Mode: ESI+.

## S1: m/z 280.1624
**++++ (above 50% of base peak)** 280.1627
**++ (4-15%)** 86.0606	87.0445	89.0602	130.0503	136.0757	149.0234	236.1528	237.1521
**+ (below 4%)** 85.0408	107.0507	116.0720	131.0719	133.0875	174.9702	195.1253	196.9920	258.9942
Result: Fragments with one fitting formula: 130.0503 C5H8NO3+, 89.0602 C4H9O2+, 87.0445 C4H7O2+, 86.0606 C4H8NO+. Possible markers: 89.0602 (polyethylene glycol unit). No formula scored well. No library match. tR 0.7 min.

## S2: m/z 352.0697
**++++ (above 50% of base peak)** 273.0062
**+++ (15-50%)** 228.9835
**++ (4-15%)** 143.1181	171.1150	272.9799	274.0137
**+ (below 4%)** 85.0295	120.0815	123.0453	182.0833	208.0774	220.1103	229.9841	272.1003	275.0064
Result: [M+NH4]+ of C12H14O9S; a weak lead is 3-[2-(2-hydroxyethoxy)ethoxycarbonyl]-5-sulfobenzoic acid, O=C(O)c1cc(C(=O)OCCOCCO)cc(S(=O)(=O)O)c1 or something close to it. Class: Benzene and substituted derivatives. tR 1.4 min.
Peak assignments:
273.0062 C10H9O7S+ (C2H9NO2 lost)
274.0137 C10H10O7S+•
Structure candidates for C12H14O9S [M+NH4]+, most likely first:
3,5-bis(2-hydroxyethoxycarbonyl)benzenesulfonic acid, O=C(OCCO)c1cc(C(=O)OCCO)cc(S(=O)(=O)O)c1 0.24
3-[2-(2-hydroxyethoxy)ethoxycarbonyl]-5-sulfobenzoic acid, O=C(O)c1cc(C(=O)OCCOCCO)cc(S(=O)(=O)O)c1 0.22
none of these 0.54

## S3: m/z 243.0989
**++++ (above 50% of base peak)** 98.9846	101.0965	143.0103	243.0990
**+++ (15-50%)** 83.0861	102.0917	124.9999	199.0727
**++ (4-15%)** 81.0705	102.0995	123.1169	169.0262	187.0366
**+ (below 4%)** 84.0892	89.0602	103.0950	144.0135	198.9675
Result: Tentatively 2-butoxyethyl 2-hydroxyethyl hydrogen phosphate, CCCCOCCOP(=O)(O)OCCO (C8H19O6P, [M+H]+). Class: Organic phosphoric acids and derivatives. tR 1.6 min.
Peak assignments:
81.0705 C6H9+
83.0861 C6H11+
98.9846 H4O4P+
101.0965 C6H13O+
124.9999 C2H6O4P+
143.0103 C2H8O5P+
169.0262 C4H10O5P+ (C4H10O lost)
187.0366 C4H12O6P+ (C4H8 lost)
199.0727 C6H16O5P+ (C2H4O lost)
243.0990 precursor
Structure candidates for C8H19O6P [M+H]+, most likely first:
2-butoxyethyl 2-hydroxyethyl hydrogen phosphate, CCCCOCCOP(=O)(O)OCCO 0.63
none of these 0.37

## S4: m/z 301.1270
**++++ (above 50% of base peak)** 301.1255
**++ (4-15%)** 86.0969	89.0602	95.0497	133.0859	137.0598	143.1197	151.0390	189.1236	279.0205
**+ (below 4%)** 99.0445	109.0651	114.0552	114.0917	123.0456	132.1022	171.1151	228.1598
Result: Fragments with one fitting formula: 132.1022 C6H14NO2+, 114.0917 C6H12NO+, 114.0552 C5H8NO2+, 109.0651 C7H9O+, 99.0445 C5H7O2+, 95.0497 C6H7O+, 89.0602 C4H9O2+, 86.0969 C5H12N+. Possible markers: 89.0602 (polyethylene glycol unit), 86.0969 (leucine or isoleucine immonium). No formula scored well. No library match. tR 2.0 min.

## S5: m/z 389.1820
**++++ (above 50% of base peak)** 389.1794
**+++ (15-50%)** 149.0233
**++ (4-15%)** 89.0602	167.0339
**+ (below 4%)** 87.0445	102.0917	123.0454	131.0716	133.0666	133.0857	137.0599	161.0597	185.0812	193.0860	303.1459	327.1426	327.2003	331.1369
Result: Fragments with one fitting formula: 102.0917 C5H12NO+, 89.0602 C4H9O2+, 87.0445 C4H7O2+. No formula scored well. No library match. tR 1.8 min.

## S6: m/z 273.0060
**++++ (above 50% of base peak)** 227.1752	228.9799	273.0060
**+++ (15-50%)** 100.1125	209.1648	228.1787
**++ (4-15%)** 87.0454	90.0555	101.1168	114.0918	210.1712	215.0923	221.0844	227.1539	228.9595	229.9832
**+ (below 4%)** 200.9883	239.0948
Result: No formula scored well. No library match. tR 1.3 min.

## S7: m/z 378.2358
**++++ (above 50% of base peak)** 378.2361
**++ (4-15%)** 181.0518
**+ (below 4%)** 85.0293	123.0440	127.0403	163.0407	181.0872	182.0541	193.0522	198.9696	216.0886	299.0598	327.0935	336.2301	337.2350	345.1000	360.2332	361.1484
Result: Best ion formula, uncertain: C18H33N3NaO4+. A better scan would help confirm this. tR 1.6 min.

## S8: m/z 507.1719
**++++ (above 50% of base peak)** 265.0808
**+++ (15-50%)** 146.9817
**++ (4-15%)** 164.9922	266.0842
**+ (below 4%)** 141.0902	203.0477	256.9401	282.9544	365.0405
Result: Best ion formula, uncertain: C16H38NaO12P2+. tR 1.6 min.
Peak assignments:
164.9922 C2H7NaO5P+
265.0808 C8H19NaO6P+

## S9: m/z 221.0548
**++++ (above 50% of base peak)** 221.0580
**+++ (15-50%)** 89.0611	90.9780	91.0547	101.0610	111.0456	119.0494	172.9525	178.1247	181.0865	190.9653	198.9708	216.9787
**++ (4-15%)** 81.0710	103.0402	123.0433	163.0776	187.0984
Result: Best ion formula, uncertain: C10H14KO3+. tR 1.1 min.

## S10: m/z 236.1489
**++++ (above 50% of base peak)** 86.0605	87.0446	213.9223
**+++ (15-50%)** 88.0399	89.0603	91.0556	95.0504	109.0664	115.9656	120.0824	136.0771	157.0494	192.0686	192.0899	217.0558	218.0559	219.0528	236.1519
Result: C10H22NO5+; most likely C10H21NO5 as [M+H]+. No structure assigned. tR 0.8 min.

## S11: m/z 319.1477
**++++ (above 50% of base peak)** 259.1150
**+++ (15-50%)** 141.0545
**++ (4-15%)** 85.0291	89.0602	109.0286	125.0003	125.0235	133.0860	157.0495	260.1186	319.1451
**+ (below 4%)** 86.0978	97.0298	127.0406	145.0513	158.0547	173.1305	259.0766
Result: Fragments with one fitting formula: 109.0286 C6H5O2+, 89.0602 C4H9O2+, 85.0291 C4H5O2+. No formula scored well. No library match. tR 0.6 min.

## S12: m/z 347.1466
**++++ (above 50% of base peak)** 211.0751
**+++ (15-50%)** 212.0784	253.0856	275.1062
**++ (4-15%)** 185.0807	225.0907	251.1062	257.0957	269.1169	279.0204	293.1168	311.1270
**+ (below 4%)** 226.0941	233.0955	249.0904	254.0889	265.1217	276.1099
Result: [M+H]+ of C19H22O6; a weak lead is Oc1ccc2cc1-c1cc(ccc1O)CC(O)C(O)CC(O)C(O)C2 or something close to it. tR 2.0 min.
Peak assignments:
185.0807 C9H13O4+
211.0751 C14H11O2+
225.0907 C15H13O2+
251.1062 C17H15O2+ (C2H8O4 lost)
253.0856 C16H13O3+ (C3H10O3 lost)
257.0957 C19H13O+ (H10O5 lost)
269.1169 C17H17O3+ (C2H6O3 lost)
275.1062 C19H15O2+ (H8O4 lost)
293.1168 C19H17O3+ (3 H2O lost)
311.1270 C19H19O4+ (2 H2O lost)
Structure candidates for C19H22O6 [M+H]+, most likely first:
Oc1ccc2cc1-c1cc(ccc1O)CC(O)C(O)CC(O)C(O)C2 0.35
Oc1ccc2cc1-c1cc(ccc1O)CC(O)C(O)C(O)CC(O)C2 0.11
none of these 0.54

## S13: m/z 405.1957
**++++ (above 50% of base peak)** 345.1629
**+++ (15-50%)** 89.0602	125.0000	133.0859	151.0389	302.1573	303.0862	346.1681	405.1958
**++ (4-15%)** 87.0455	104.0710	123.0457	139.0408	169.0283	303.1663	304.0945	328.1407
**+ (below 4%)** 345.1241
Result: Fragments with one fitting formula: 104.0710 C4H10NO2+, 89.0602 C4H9O2+. Possible markers: 89.0602 (polyethylene glycol unit). No formula scored well. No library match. tR 1.3 min.

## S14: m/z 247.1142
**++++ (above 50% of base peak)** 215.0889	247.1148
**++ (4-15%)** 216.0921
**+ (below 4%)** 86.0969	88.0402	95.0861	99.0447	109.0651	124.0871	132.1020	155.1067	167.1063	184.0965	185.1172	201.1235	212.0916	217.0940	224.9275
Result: Best ion formula, uncertain: C9H20NaO6+. A better scan would help confirm this. tR 0.8 min.
Peak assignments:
215.0889 C8H16NaO5+ (CH4O lost)
247.1148 precursor

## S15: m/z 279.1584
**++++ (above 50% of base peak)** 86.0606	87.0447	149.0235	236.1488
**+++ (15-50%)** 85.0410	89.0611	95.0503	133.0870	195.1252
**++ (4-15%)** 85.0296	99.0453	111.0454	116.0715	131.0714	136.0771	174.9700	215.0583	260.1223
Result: Composition C16H23O4+; not identified further. A better scan would help confirm this. tR 0.8 min.

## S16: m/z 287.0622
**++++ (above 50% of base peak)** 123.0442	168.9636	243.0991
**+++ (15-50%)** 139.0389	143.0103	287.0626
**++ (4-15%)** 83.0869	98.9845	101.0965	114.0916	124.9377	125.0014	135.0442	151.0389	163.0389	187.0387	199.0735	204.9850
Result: Likely metal adduct ion. tR 1.6 min.

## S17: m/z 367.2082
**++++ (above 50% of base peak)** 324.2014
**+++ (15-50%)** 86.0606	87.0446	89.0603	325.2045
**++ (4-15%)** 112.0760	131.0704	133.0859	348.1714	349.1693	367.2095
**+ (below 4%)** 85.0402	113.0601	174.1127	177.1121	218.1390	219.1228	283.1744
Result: Fragments with one fitting formula: 131.0704 C6H11O3+, 112.0760 C6H10NO+, 89.0603 C4H9O2+, 87.0446 C4H7O2+, 86.0606 C4H8NO+. Possible markers: 89.0603 (polyethylene glycol unit). No formula scored well. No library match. tR 1.7 min.

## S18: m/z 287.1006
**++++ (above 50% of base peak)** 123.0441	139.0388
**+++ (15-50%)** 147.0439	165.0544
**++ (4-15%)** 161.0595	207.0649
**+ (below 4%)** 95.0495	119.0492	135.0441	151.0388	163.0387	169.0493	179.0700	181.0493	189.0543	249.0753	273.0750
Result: Likely Phenylacetylglutamine, NC(=O)CCC(NC(=O)Cc1ccccc1)C(=O)O (C13H16N2O4, [M+Na]+). Class: Carboxylic acids and derivatives. Another ion of the same compound would help confirm this. tR 1.7 min.
Peak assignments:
123.0441 C7H7O2+
139.0388 C7H7O3+
147.0439 C9H7O2+
161.0595 C10H9O2+
165.0544 C9H9O3+
207.0649 C11H11O4+ (C2H5N2Na lost)

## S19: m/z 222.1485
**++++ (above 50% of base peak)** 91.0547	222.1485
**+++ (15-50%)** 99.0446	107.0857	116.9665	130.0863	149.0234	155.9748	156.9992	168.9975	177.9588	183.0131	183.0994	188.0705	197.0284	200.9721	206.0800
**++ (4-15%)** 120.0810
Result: Best ion formula, uncertain: C13H20NO2+. Much of the strong signal is not assigned to this ion. tR 1.0 min.

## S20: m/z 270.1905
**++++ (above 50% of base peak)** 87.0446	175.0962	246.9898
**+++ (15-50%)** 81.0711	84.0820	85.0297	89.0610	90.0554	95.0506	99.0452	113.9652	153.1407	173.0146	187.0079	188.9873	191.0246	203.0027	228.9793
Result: Best ion formula, uncertain: C11H28NO6+. A better scan would help confirm this. tR 0.6 min.

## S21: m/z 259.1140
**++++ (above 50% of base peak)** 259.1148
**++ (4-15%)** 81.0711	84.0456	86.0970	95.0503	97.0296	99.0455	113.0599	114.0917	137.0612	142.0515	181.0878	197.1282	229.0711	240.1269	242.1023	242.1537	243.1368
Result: No formula scored well. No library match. tR 0.6 min.

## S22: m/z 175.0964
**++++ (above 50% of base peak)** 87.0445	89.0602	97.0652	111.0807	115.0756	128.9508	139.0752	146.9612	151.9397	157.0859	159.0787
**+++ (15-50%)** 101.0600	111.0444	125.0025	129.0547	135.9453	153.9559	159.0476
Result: C8H15O4+; most likely C8H14O4 as [M+H]+. No structure assigned. tR 0.6 min.

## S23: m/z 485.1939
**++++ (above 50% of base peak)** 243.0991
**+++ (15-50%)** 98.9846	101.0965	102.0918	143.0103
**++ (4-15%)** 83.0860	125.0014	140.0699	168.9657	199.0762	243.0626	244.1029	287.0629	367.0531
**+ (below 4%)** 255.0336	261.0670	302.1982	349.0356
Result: The ion at 243.0991 would be the monomer if this is a proton-bound dimer. Fragments with one fitting formula: 102.0918 C5H12NO+, 101.0965 C6H13O+, 83.0860 C6H11+. No formula scored well. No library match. tR 1.5 min.

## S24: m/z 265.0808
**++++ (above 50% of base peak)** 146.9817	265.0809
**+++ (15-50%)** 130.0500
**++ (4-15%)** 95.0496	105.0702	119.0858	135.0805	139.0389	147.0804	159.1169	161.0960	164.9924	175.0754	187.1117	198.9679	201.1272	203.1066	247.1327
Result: C8H19NaO6P+; most likely C8H19O6P as [M+Na]+. No structure assigned. tR 1.6 min.

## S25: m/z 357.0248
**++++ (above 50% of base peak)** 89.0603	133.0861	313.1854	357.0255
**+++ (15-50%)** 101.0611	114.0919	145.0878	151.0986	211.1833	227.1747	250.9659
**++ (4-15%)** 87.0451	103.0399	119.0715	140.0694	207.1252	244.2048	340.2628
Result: Best ion formula, uncertain: C12H14NaO9S+. Another ion of the same compound would help confirm this. tR 1.4 min.

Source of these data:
Listed for the study as a whole: Homo sapiens, environmental samples
Instrument: Orbitrap (Q-Exactive)
Preparation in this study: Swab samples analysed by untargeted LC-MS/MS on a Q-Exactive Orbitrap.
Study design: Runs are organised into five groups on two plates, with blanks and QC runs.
Sample metadata: material: swab
